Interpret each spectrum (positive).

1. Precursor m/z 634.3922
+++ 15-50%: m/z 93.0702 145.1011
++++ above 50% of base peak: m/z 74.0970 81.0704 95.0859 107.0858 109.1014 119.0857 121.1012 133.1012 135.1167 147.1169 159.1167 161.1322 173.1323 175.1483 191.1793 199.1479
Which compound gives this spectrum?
Fragments with one fitting formula: 119.0857 C9H11+, 109.1014 C8H13+, 107.0858 C8H11+, 95.0859 C7H11+, 93.0702 C7H9+, 81.0704 C6H9+, 74.0970 C4H12N+. Formula candidates: C33H57NNaO9+, score 0.21. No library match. Elutes at 588 s.

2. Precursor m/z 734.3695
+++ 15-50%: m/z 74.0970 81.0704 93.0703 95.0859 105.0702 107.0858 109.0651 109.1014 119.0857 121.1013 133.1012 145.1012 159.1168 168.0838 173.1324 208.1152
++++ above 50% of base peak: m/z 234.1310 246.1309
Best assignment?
Fragments with one fitting formula: 119.0857 C9H11+, 109.1014 C8H13+, 109.0651 C7H9O+, 107.0858 C8H11+, 105.0702 C8H9+, 95.0859 C7H11+, 93.0703 C7H9+, 81.0704 C6H9+. No confident formula. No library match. Elutes at 589 s.

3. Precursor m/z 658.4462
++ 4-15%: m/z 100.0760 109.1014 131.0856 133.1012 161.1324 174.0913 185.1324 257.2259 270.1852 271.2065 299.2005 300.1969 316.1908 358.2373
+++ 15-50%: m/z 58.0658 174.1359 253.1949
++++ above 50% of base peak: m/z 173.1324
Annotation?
Formula candidates: C42H60NO5+, score 0.55. Under C42H60NO5+: peaks explained: 358.2373 C22H32NO3+, 316.1908 C19H26NO3+, 300.1969 C19H26NO2+, 299.2005 C20H27O2+, 271.2065 C19H27O+, 270.1852 C18H24NO+, 257.2259 C19H29+, 253.1949 C19H25+, 174.0913 C11H12NO+, 109.1014 C8H13+, 100.0760 C5H10NO+, 58.0658 C3H8N+. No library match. Elutes at 590 s.

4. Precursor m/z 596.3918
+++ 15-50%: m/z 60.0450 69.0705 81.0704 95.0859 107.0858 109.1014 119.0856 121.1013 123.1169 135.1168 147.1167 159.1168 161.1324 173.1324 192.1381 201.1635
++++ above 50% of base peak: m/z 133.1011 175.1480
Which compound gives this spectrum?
Ion formula probably C34H55NNaO6+. This ion alone may not settle the call. Elutes at 590 s.
Peak assignments: 60.0450 C2H6NO+; 69.0705 C5H9+; 81.0704 C6H9+; 95.0859 C7H11+; 107.0858 C8H11+; 109.1014 C8H13+; 119.0856 C9H11+; 175.1480 C13H19+; 192.1381 C12H18NO+; 201.1635 C15H21+

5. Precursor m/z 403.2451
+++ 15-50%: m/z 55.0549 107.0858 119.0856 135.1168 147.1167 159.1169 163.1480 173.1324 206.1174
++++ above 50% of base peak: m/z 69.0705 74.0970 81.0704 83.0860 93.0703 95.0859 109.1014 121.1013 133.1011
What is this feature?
Ion formula probably C22H36NaO5+. This ion alone may not settle the call. Elutes at 591 s.
Peak assignments: 55.0549 C4H7+; 69.0705 C5H9+; 81.0704 C6H9+; 83.0860 C6H11+; 93.0703 C7H9+; 95.0859 C7H11+; 107.0858 C8H11+; 109.1014 C8H13+; 119.0856 C9H11+; 163.1480 C12H19+

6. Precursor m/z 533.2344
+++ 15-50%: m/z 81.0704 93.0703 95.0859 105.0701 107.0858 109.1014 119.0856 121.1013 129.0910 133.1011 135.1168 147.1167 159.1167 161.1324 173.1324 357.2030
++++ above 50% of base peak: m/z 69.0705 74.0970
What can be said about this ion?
Neutral losses: C6H8O6 to 357.2030. Fragments with one fitting formula: 129.0910 C7H13O2+, 119.0856 C9H11+, 109.1014 C8H13+, 107.0858 C8H11+, 105.0701 C8H9+, 95.0859 C7H11+, 93.0703 C7H9+, 81.0704 C6H9+, 74.0970 C4H12N+. No confident formula. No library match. Elutes at 594 s.

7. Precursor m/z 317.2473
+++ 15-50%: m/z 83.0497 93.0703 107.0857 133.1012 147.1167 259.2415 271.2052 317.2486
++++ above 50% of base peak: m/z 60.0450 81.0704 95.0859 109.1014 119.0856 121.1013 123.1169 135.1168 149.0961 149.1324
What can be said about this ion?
Likely formula C21H32O2 ([M+H]+, ion C21H33O2+). Elutes at 594 s.
Peak assignments: 81.0704 C6H9+; 83.0497 C5H7O+; 93.0703 C7H9+; 95.0859 C7H11+; 107.0857 C8H11+; 109.1014 C8H13+; 119.0856 C9H11+ (loss of C12H22O2); 149.0961 C10H13O+ (loss of C11H20O); 259.2415 C19H31+ (loss of C2H2O2); 271.2052 C19H27O+ (loss of C2H6O); 317.2486 C21H33O2+ (precursor)

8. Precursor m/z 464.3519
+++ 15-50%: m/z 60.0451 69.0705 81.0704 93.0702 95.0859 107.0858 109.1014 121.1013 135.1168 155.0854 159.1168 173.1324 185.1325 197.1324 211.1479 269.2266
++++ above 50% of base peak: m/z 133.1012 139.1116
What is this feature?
Formula candidates: C31H46NO2+, score 0.87. Under C31H46NO2+: peaks explained: 269.2266 C20H29+, 211.1479 C16H19+, 197.1324 C15H17+, 155.0854 C12H11+, 139.1116 C9H15O+, 109.1014 C8H13+, 107.0858 C8H11+, 95.0859 C7H11+, 93.0702 C7H9+, 81.0704 C6H9+, 69.0705 C5H9+, 60.0451 C2H6NO+. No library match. Elutes at 595 s.

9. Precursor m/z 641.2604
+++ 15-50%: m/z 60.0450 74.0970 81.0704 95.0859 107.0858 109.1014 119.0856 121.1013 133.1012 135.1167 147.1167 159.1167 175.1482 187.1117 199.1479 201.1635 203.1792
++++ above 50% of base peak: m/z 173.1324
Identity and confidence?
Fragments with one fitting formula: 119.0856 C9H11+, 109.1014 C8H13+, 107.0858 C8H11+, 95.0859 C7H11+, 81.0704 C6H9+, 74.0970 C4H12N+. No confident formula. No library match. Elutes at 595 s.

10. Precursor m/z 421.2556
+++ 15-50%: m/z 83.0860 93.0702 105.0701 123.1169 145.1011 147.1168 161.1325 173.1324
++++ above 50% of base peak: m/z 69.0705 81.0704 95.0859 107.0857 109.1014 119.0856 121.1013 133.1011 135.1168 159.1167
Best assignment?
Likely formula C22H38O6 ([M+Na]+, ion C22H38NaO6+). Elutes at 596 s.
Peak assignments: 69.0705 C5H9+; 81.0704 C6H9+; 83.0860 C6H11+; 93.0702 C7H9+; 95.0859 C7H11+; 105.0701 C8H9+; 107.0857 C8H11+; 109.1014 C8H13+; 119.0856 C9H11+

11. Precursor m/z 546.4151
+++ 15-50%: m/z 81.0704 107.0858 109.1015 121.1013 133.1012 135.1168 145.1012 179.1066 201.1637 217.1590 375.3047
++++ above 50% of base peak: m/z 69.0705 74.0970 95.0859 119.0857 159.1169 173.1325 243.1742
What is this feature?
Ion formula probably C33H56NO5+. Elutes at 597 s.
Peak assignments: 69.0705 C5H9+; 81.0704 C6H9+; 95.0859 C7H11+; 107.0858 C8H11+; 109.1015 C8H13+; 119.0857 C9H11+; 179.1066 C11H15O2+; 201.1637 C15H21+; 217.1590 C15H21O+; 243.1742 C17H23O+

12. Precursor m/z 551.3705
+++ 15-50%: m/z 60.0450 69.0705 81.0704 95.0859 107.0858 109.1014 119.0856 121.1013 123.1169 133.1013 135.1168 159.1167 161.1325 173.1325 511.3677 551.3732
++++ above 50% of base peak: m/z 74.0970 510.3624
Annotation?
Ion formula probably C33H52NaO5+. This ion alone may not settle the call. Elutes at 598 s.
Peak assignments: 69.0705 C5H9+; 81.0704 C6H9+; 95.0859 C7H11+; 107.0858 C8H11+; 109.1014 C8H13+; 119.0856 C9H11+; 551.3732 C33H52NaO5+ (precursor)

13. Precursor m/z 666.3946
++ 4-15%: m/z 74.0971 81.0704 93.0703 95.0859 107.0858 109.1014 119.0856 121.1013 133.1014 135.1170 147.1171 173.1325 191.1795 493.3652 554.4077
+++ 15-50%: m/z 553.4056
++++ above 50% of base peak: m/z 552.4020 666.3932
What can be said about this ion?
Fragments with one fitting formula: 119.0856 C9H11+, 109.1014 C8H13+, 107.0858 C8H11+, 95.0859 C7H11+. No confident formula. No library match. Elutes at 600 s.

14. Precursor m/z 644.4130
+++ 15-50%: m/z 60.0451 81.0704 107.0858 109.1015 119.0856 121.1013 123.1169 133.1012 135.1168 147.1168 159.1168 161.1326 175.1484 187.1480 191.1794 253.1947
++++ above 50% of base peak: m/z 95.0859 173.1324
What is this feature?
Fragments with one fitting formula: 119.0856 C9H11+, 109.1015 C8H13+, 107.0858 C8H11+, 95.0859 C7H11+, 81.0704 C6H9+. Formula candidates: C30H63NO11P+, score 0.19; C35H59NNaO8+, score 0.08. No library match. Elutes at 600 s.

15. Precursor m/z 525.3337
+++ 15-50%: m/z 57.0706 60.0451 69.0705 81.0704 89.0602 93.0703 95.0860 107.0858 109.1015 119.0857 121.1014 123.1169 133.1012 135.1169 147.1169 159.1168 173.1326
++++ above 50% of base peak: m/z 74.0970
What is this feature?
Likely formula C31H50O4 ([M+K]+, ion C31H50KO4+). This ion alone may not settle the call. Elutes at 601 s.
Peak assignments: 57.0706 C4H9+; 69.0705 C5H9+; 81.0704 C6H9+; 93.0703 C7H9+; 95.0860 C7H11+; 107.0858 C8H11+; 109.1015 C8H13+; 119.0857 C9H11+

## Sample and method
Source given for the study: environmental samples
Mass spectrometer: Q Exactive HF
Preparation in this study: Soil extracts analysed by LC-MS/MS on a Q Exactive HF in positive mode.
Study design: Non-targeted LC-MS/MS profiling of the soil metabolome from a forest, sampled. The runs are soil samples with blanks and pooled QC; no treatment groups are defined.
Sample metadata: method: positive mode LC-MS/MS, Q Exactive HF; setting: forest; material: forest soil
Study: Tuebingen Forest Soil Meta-Metabolome
Keywords: Soil, Meta-Metabolome
